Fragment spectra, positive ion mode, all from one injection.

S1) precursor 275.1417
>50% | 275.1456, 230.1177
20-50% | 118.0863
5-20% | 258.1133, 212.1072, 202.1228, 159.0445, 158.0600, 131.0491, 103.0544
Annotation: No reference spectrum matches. No confident formula. Fragments with one fitting formula: 118.0863 C5H12NO2+, 103.0544 C8H7+. Eluted at 204 s.

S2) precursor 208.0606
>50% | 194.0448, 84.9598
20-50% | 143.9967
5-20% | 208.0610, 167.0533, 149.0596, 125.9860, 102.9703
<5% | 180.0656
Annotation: Likely calcium adduct ion: CaC4H14N3O4+. Eluted at 210 s.

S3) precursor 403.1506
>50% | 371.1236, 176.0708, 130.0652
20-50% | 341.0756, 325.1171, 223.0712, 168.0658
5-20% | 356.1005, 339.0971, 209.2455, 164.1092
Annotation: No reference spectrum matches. Ranked ion formulas (unconfirmed): C20H23N2O7+, score 0.74. The first would be C20H22N2O7 as [M+H]+. If C20H23N2O7+: fragment formulas: 371.1236 C19H19N2O6+, 341.0756 C17H13N2O6+, 339.0971 C18H15N2O5+, 325.1171 C18H17N2O4+, 223.0712 C10H11N2O4+, 176.0708 C10H10NO2+, 168.0658 C8H10NO3+, 130.0652 C9H8N+. Mass differences fit CH4O to 371.1236. Eluted at 231 s.

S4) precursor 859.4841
>50% | 859.4836 [C44H63N10O8+ (precursor)], 156.1021 [C8H14NO2+], 128.1071 [C7H14NO+]
20-50% | 115.0866 [C5H11N2O+], 86.0967 [C5H12N+]
5-20% | 853.4800, 344.1924 [C14H26N5O5+], 312.2033 [C14H26N5O3+], 225.1713 [C11H21N4O+], 206.0448 [C10H8NO4+], 188.0695, 165.0401, 120.0810 [C8H10N+], 114.1015, 112.0869 [C5H10N3+], 102.0609
Annotation: [M+H]+ of C44H62N10O8; a weak lead is Malpinin A, CC=C(NC(=O)C(Cc1ccccc1)NC(=O)C(CC(C)C)NC(=O)C(CCCNC(=N)N)NC(=O)C(CC(C)C)NC(C)=O)C(=O)NC(Cc1c[nH]c2ccccc12)C(=O)O or something close to it. Likely class: Carboxylic acids and derivatives. Eluted at 241 s.
Ranked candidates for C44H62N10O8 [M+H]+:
- Malpinin A, CC=C(NC(=O)C(Cc1ccccc1)NC(=O)C(CC(C)C)NC(=O)C(CCCNC(=N)N)NC(=O)C(CC(C)C)NC(C)=O)C(=O)NC(Cc1c[nH]c2ccccc12)C(=O)O (39%)
- not listed (61%)

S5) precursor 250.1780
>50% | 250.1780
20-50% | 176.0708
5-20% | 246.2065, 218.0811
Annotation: The ion is C13H25NNaO2+. This ion alone may not settle the call. Eluted at 242 s.

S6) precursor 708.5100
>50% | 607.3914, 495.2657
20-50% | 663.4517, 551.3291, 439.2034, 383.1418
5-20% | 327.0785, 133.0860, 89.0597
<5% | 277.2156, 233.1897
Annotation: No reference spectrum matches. No confident formula. Mass differences fit C2H7N to 663.4517. Fragments with one fitting formula: 133.0860 C6H13O3+, 89.0597 C4H9O2+. Eluted at 311 s.

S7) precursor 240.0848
>50% | 172.0970 [C8H14NO3+ (CHNaO2 lost)], 87.0441 [C4H7O2+ (C5H8NNaO3 lost)]
20-50% | 158.0816 [C7H12NO3+ (C2H3NaO2 lost)]
5-20% | 240.0837 [C9H15NNaO5+ (precursor)]
<5% | 103.0754, 86.0597
Annotation: Ion C9H15NNaO5+, likely [M+Na]+ of C9H15NO5; structure open. Likely class: Carboxylic acids and derivatives. This ion alone may not settle the call. Eluted at 387 s.

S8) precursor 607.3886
>50% | 495.2657 [C30H40O4P+ (C8H16 lost)], 439.2045 [C26H32O4P+ (C12H24 lost)]
20-50% | 551.3282 [C34H48O4P+ (C4H8 lost)], 383.1412 [C22H24O4P+], 327.0791
5-20% | 607.3908 [C38H56O4P+ (precursor)]
<5% | 344.1740, 299.0049
Annotation: Ion C38H56O4P+, likely [M+H]+ of C38H55O4P; structure open. Eluted at 460 s.
Ranked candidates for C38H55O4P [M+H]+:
- CC(C)(C)c1ccc(OP(=O)(Oc2ccc(C(C)(C)C)cc2C(C)(C)C)Oc2ccc(C(C)(C)C)cc2C(C)(C)C)cc1 (in silico) (16%)
- (2-tert-butylphenyl) bis(2,4-ditert-butylphenyl) phosphate, CC(C)(C)c1ccc(OP(=O)(Oc2ccccc2C(C)(C)C)Oc2ccc(C(C)(C)C)cc2C(C)(C)C)c(C(C)(C)C)c1 (4%)
- not listed (80%)

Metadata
Species: Zea mays
Mass spectrometer: Q-Exactive
Preparation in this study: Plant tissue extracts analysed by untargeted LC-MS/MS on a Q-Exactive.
Material: root
Treatment: uninoculated control
Time: time point T4
Data set: Corn Time Laps II
Repository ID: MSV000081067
